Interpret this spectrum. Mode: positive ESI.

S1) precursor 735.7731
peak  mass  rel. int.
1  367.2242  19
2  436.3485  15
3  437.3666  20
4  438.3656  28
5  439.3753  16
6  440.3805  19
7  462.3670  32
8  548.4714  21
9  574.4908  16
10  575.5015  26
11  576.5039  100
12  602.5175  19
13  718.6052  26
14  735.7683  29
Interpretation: Not annotated. tR 9.0 min.

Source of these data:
Organism or sample type: Rattus norvegicus
Study design: Plasma metabolomics of rats selected for high or low response to training (HRT, LRT) or high or low intrinsic running capacity (HCR, LCR). Aged rats were trained or left untrained, and young, mature and old animals were compared.
Method: RP LC-QTOF
Material: plasma
Data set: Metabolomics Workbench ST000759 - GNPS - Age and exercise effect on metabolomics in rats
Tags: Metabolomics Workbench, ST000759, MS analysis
